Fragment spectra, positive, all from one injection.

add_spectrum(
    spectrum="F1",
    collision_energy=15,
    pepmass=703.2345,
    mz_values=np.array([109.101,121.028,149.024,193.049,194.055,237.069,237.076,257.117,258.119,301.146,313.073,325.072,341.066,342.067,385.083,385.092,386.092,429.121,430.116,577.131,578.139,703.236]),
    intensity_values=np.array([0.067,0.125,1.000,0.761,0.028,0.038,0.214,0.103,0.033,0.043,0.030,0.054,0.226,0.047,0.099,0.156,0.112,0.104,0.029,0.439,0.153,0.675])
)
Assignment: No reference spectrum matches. Formula: undetermined. Small ions: 121.028 C7H5O2+, 109.101 C8H13+. tR 19.6 min.

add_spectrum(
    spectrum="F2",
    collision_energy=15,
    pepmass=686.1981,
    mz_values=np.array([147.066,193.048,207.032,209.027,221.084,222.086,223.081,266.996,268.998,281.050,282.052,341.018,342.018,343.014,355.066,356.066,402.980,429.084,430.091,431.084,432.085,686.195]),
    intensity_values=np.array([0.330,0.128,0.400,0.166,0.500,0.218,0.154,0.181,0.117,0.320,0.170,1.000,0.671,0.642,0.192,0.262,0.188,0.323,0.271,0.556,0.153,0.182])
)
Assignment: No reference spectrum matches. Formula: undetermined. Small ions: 147.066 C7H7N4+. tR 19.7 min.

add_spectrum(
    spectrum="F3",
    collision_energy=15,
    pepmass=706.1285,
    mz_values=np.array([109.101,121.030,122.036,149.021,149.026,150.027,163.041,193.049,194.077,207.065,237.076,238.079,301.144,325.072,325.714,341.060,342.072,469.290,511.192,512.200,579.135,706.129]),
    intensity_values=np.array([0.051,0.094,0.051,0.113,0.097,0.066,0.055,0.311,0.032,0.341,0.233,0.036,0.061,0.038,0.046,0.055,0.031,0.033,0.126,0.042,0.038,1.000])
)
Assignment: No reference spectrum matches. Formula: undetermined. Small ions: 122.036 C5H4N3O+, 109.101 C8H13+. tR 20.5 min.

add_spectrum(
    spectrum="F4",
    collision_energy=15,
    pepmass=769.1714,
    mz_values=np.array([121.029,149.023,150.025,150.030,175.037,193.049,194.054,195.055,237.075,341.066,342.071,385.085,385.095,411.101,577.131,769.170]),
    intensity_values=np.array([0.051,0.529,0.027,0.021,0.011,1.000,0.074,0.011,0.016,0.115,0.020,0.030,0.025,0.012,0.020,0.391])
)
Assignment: Tentatively O=C1OCCOC(=O)c2ccc(cc2)C(=O)OCCOC(=O)c2ccc(cc2)C(=O)OCCOC(=O)c2ccc(cc2)C(=O)OCCOC(=O)c2ccc1cc2 (C40H32O16, [M+H]+). Confidence 0.54. tR 20.9 min.
Ranked candidates for C40H32O16 [M+H]+: 0.54 O=C1OCCOC(=O)c2ccc(cc2)C(=O)OCCOC(=O)c2ccc(cc2)C(=O)OCCOC(=O)c2ccc(cc2)C(=O)OCCOC(=O)c2ccc1cc2; 0.46 something else
Peak assignments: 769.170 C40H33O16+ precursor; 341.066 C18H13O7+; 121.029 C7H5O2+

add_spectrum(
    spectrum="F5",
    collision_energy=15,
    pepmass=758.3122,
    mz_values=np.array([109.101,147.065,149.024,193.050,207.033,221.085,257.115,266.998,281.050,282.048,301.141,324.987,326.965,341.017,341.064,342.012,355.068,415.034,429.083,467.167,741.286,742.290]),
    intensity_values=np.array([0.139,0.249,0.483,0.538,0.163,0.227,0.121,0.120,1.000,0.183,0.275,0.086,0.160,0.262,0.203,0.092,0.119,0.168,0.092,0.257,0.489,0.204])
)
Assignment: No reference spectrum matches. Formula: undetermined. Small ions: 147.065 C6H11O4+, 109.101 C8H13+. tR 21.5 min.

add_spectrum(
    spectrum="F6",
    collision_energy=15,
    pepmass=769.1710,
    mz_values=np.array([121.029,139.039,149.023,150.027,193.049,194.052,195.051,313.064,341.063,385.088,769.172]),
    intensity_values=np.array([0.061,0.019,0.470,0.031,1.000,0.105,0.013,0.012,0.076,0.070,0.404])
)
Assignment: Tentatively O=C1OCCOC(=O)c2ccc(cc2)C(=O)OCCOC(=O)c2ccc(cc2)C(=O)OCCOC(=O)c2ccc(cc2)C(=O)OCCOC(=O)c2ccc1cc2 (C40H32O16, [M+H]+). Confidence 0.54. tR 21.5 min.
Ranked candidates for C40H32O16 [M+H]+: 0.54 O=C1OCCOC(=O)c2ccc(cc2)C(=O)OCCOC(=O)c2ccc(cc2)C(=O)OCCOC(=O)c2ccc(cc2)C(=O)OCCOC(=O)c2ccc1cc2; 0.46 something else
Peak assignments: 769.172 C40H33O16+ precursor; 121.029 C7H5O2+

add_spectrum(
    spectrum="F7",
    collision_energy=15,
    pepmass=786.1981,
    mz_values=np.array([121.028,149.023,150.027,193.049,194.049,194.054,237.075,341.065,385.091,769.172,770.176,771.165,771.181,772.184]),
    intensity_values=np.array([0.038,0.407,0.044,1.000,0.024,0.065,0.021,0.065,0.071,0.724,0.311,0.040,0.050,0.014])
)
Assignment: Tentatively O=C1OCCOC(=O)c2ccc(cc2)C(=O)OCCOC(=O)c2ccc(cc2)C(=O)OCCOC(=O)c2ccc(cc2)C(=O)OCCOC(=O)c2ccc1cc2 (C40H32O16, [M+NH4]+). Confidence 0.53. tR 23.1 min.
Ranked candidates for C40H32O16 [M+NH4]+: 0.53 O=C1OCCOC(=O)c2ccc(cc2)C(=O)OCCOC(=O)c2ccc(cc2)C(=O)OCCOC(=O)c2ccc(cc2)C(=O)OCCOC(=O)c2ccc1cc2; 0.47 something else
Peak assignments: 385.091 C20H17O8+

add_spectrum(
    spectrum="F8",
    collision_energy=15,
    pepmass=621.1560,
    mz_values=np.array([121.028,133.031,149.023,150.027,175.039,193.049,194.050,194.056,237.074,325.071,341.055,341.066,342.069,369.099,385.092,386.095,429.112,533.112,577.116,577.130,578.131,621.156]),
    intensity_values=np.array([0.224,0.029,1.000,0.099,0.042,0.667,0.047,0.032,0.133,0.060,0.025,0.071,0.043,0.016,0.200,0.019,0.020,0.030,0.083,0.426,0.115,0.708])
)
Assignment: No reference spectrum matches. Formula: undetermined. Small ions: 121.028 C7H5O2+. tR 23.3 min.

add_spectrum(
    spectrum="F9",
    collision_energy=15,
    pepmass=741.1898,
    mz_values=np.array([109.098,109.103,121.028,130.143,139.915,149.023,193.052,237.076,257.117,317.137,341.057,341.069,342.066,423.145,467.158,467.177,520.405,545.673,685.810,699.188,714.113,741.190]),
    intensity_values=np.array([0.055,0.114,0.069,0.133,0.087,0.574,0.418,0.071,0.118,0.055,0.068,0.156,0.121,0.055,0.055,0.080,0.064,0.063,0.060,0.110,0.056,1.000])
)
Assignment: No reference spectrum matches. Formula: undetermined. Small ions: 121.028 C7H5O2+. tR 24.2 min.

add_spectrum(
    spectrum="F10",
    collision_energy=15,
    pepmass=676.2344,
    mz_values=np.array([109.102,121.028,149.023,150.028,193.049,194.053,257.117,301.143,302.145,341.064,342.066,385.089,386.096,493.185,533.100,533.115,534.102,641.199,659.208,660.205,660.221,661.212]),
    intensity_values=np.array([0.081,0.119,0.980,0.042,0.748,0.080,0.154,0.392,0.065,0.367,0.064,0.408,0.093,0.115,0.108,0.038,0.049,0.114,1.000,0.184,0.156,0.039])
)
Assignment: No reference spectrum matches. Formula: undetermined. Small ions: 109.102 C8H13+. tR 24.4 min.

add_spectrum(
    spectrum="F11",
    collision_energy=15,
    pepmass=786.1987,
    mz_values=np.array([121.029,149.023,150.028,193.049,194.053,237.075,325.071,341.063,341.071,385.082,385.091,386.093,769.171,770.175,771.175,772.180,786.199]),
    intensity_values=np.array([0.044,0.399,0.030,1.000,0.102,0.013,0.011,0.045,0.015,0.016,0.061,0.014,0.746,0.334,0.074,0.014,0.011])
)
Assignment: Best ion formula, uncertain: C40H36NO16+. Confidence 0.84. tR 24.8 min.
Peak assignments: 786.199 C40H36NO16+ precursor; 121.029 C7H5O2+

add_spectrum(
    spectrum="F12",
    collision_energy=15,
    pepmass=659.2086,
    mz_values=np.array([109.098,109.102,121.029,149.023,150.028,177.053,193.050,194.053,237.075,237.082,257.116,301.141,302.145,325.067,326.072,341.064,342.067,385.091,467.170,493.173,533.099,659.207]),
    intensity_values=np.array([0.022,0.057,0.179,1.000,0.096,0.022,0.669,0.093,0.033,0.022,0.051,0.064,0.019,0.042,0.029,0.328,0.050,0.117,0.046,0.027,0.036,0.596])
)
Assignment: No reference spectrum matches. Formula: undetermined. Small ions: 109.102 C8H13+. tR 24.9 min.

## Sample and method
Instrument: Waters SYNAPT G2-S
